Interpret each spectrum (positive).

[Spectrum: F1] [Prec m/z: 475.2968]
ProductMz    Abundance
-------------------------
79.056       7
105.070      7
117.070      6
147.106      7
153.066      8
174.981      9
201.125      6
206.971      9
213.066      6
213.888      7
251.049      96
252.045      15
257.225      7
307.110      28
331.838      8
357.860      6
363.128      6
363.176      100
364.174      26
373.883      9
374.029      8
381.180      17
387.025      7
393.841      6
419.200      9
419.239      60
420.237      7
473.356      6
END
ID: Best ion formula, uncertain: C28H44O4P+. Some main peaks are unassigned, so the spectrum may be mixed. RT = 388 s

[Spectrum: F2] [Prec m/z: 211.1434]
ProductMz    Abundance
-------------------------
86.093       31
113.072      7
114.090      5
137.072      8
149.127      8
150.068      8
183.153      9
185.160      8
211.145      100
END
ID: Ion C11H19N2O2+, likely [M+H]+ of C11H18N2O2; structure open. RT = 392 s

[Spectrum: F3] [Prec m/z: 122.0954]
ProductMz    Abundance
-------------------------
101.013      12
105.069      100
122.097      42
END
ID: The ion is C8H12N+. Class: Benzene and substituted derivatives. This scan alone may not settle the call. (p = 0.93). RT = 410 s.
Peaks:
- m/z 105.069 C8H9+ loss of NH3
- m/z 122.097 C8H12N+ (precursor)

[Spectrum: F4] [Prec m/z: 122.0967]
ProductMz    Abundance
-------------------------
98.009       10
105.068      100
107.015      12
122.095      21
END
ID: The ion is C8H12N+. RT = 413 s

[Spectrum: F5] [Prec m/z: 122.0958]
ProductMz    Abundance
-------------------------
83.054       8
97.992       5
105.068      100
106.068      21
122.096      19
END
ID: Best ion formula, uncertain: C8H12N+. This scan alone may not settle the call. RT = 415 s

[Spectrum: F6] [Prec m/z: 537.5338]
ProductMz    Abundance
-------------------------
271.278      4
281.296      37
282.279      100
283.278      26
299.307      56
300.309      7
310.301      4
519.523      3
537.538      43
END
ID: [M+H]+ of C34H68N2O2; a weak lead is N-[2-(hexadecanoylamino)ethyl]hexadecanamide, CCCCCCCCCCCCCCCC(=O)NCCNC(=O)CCCCCCCCCCCCCCC or something close to it. Class: Fatty Acyls. (p = 0.66). RT = 446 s.
Chance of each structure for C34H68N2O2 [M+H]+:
- N-[2-(hexadecanoylamino)ethyl]hexadecanamide, CCCCCCCCCCCCCCCC(=O)NCCNC(=O)CCCCCCCCCCCCCCC, p=66%
- not listed, p=34%
Peaks:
- m/z 281.296 C18H37N2+
- m/z 282.279 C18H36NO+
- m/z 299.307 C18H39N2O+
- m/z 537.538 C34H69N2O2+ (precursor)

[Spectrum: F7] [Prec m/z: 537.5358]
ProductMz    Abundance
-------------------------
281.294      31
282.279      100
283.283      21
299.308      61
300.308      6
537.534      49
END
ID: [M+H]+ of C34H68N2O2; a weak lead is N-[2-(hexadecanoylamino)ethyl]hexadecanamide, CCCCCCCCCCCCCCCC(=O)NCCNC(=O)CCCCCCCCCCCCCCC or something close to it. This scan alone may not settle the call. (p = 0.63). RT = 446 s.
Chance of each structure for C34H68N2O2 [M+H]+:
- N-[2-(hexadecanoylamino)ethyl]hexadecanamide, CCCCCCCCCCCCCCCC(=O)NCCNC(=O)CCCCCCCCCCCCCCC, p=63%
- not listed, p=37%
Peaks:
- m/z 281.294 C18H37N2+
- m/z 282.279 C18H36NO+
- m/z 537.534 C34H69N2O2+ (precursor)

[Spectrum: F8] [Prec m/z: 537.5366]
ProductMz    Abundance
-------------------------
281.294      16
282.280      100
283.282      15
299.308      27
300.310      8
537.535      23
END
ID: [M+H]+ of C34H68N2O2; a weak lead is N-[2-(hexadecanoylamino)ethyl]hexadecanamide, CCCCCCCCCCCCCCCC(=O)NCCNC(=O)CCCCCCCCCCCCCCC or something close to it. This scan alone may not settle the call. (p = 0.63). RT = 448 s.
Chance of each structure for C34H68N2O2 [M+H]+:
- N-[2-(hexadecanoylamino)ethyl]hexadecanamide, CCCCCCCCCCCCCCCC(=O)NCCNC(=O)CCCCCCCCCCCCCCC, p=63%
- not listed, p=37%
Peaks:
- m/z 281.294 C18H37N2+
- m/z 282.280 C18H36NO+
- m/z 537.535 C34H69N2O2+ (precursor)

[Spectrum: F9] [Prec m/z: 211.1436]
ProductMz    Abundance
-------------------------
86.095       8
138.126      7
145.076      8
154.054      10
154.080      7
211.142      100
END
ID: Ion C11H19N2O2+, likely [M+H]+ of C11H18N2O2; structure open. RT = 448 s

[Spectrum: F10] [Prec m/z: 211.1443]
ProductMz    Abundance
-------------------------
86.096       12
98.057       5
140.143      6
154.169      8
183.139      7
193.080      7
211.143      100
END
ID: Ion C11H19N2O2+, likely [M+H]+ of C11H18N2O2; structure open. RT = 450 s

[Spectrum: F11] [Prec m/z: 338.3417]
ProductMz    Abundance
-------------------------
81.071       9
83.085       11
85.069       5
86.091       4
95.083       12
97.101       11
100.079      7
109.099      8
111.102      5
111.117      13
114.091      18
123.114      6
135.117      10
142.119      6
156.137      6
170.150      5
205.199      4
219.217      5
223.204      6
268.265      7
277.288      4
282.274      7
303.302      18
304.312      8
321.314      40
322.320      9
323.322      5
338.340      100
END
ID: Tentatively the lipid FA 22:1 amide (C22H43NO, [M+H]+). (p = 0.61). RT = 464 s.
Peaks:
- m/z 83.085 C6H11+
- m/z 97.101 C7H13+
- m/z 111.117 C8H15+
- m/z 114.091 C6H12NO+
- m/z 135.117 C10H15+
- m/z 156.137 C9H18NO+
- m/z 223.204 C15H27O+
- m/z 277.288 C20H37+ loss of C2H7NO
- m/z 303.302 C22H39+ loss of H2O + NH3
- m/z 321.314 C22H41O+ loss of NH3
- m/z 338.340 C22H44NO+ (precursor)

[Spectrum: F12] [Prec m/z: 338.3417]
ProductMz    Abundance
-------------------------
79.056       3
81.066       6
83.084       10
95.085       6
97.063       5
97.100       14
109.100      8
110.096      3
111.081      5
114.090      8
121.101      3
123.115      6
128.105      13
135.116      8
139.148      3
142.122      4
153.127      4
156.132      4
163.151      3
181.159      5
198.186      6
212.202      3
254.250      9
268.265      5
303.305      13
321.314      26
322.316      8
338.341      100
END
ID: Tentatively the lipid FA 22:1 amide (C22H43NO, [M+H]+). (p = 0.55). RT = 465 s.
Peaks:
- m/z 83.084 C6H11+
- m/z 95.085 C7H11+
- m/z 97.100 C7H13+
- m/z 109.100 C8H13+
- m/z 110.096 C7H12N+
- m/z 111.081 C7H11O+
- m/z 114.090 C6H12NO+
- m/z 121.101 C9H13+
- m/z 128.105 C7H14NO+
- m/z 135.116 C10H15+
- m/z 139.148 C10H19+
- m/z 142.122 C8H16NO+
- m/z 153.127 C10H17O+
- m/z 181.159 C12H21O+
- m/z 198.186 C12H24NO+
- m/z 268.265 C17H34NO+ loss of C5H10
- m/z 303.305 C22H39+ loss of H2O + NH3
- m/z 321.314 C22H41O+ loss of NH3
- m/z 338.341 C22H44NO+ (precursor)

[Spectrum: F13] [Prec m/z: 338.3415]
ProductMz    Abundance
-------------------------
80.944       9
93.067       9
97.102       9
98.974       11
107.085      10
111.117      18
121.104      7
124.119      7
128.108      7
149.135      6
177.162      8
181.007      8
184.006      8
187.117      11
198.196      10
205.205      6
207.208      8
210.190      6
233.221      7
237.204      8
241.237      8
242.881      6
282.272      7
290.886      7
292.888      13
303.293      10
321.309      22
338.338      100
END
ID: Best ion formula, uncertain: C22H44NO+. RT = 467 s

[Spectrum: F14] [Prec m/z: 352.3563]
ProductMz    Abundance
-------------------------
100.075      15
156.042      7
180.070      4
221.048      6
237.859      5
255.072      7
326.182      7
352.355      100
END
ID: Best ion formula, uncertain: C23H46NO+. This scan alone may not settle the call. RT = 483 s

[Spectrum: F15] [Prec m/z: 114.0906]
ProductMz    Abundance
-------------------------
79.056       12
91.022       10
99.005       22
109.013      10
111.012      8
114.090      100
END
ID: Best ion formula, uncertain: C6H12NO+. This scan alone may not settle the call. RT = 483 s

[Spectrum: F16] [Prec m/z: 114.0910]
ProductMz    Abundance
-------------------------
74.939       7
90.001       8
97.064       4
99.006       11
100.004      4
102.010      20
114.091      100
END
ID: Best ion formula, uncertain: C6H12NO+. This scan alone may not settle the call. RT = 493 s

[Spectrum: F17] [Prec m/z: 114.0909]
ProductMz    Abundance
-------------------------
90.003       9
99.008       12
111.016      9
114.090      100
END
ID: Best ion formula, uncertain: C6H12NO+. RT = 494 s

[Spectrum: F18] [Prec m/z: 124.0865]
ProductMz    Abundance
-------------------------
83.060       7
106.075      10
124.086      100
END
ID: The ion is C6H10N3+. This scan alone may not settle the call. RT = 510 s

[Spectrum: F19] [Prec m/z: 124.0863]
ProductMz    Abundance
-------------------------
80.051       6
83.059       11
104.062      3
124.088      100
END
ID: Best ion formula, uncertain: C6H10N3+. (p = 0.89). RT = 511 s.
Peaks:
- m/z 83.059 C4H7N2+ loss of C2H3N
- m/z 124.088 C6H10N3+ (precursor)

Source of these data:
Organism listed for the study: Homo sapiens
Acquired on: maXis
Preparation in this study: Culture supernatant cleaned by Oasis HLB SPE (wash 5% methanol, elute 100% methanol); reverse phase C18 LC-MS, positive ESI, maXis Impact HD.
This injection: medium: reinforced clostridial medium; extract: SPE, 100% methanol elution; strain: Propionibacterium acnes HL030PA1; method: C18 reverse phase, positive ESI, maXis Impact HD; setting: anaerobic; material: culture supernatant
Study: HMP cultures full set
Repository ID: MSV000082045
